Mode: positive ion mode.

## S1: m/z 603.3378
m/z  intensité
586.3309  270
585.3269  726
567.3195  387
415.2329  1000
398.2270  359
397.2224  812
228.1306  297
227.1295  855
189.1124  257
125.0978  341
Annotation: Ion formula C30H51O12+; adduct and structure open. Another ion of the same compound would help confirm this. RT 5.4 min.

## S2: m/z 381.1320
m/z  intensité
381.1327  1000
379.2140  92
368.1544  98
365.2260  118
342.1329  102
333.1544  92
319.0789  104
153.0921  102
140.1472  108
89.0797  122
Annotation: Best ion formula, uncertain: C20H22NaO6+. Another ion of the same compound would help confirm this. RT 5.7 min.

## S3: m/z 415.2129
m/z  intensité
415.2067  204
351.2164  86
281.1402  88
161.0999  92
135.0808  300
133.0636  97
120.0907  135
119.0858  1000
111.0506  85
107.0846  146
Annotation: Best ion formula, uncertain: C24H31O6+. Confidence 0.83. RT 5.3 min.
Peak formulas, by exact mass: 107.0846: C8H11+; 119.0858: C9H11+; 135.0808: C9H11O+; 415.2067: precursor

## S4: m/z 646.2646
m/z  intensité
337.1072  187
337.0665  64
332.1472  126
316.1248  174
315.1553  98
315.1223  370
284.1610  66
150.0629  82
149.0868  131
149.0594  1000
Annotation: Best ion formula, uncertain: C36H40NO10+. Another ion of the same compound would help confirm this. Confidence 0.79. RT 5.6 min.
Peak formulas, by exact mass: 149.0594: C9H9O2+; 315.1223: C18H19O5+; 332.1472: C15H24O8+•; 337.1072: C20H17O5+

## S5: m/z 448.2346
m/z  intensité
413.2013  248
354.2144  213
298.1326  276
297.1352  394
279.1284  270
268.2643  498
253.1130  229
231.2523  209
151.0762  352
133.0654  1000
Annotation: No confident formula. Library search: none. RT 5.4 min.

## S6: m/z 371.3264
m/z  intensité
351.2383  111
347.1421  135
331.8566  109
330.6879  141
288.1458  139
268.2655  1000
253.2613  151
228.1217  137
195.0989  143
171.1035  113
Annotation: Best ion formula, uncertain: C21H43N2O3+. A better scan would help confirm this. RT 5.4 min.

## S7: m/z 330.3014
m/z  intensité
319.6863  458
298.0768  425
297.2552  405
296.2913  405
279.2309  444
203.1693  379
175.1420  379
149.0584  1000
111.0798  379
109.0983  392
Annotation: Ion formula C19H40NO3+; adduct and structure open. A better scan would help confirm this. Much of the strong signal is not assigned to this ion. RT 5.3 min.

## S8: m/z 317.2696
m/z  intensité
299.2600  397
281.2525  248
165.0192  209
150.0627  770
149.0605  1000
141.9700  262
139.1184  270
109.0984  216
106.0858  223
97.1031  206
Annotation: Best ion formula, uncertain: C18H37O4+. Much of the strong signal is not assigned to this ion. RT 5.6 min.

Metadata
Organism or sample type: Homo sapiens
MS platform: maXis
Method: C18 reverse phase, ESI positive, maXis
Extract: ethanol-water (1:1)
Material: skin swab
Clinical group: healthy
Title: Metabolites of psoriasis vs healthy skin Pilot study
Accession: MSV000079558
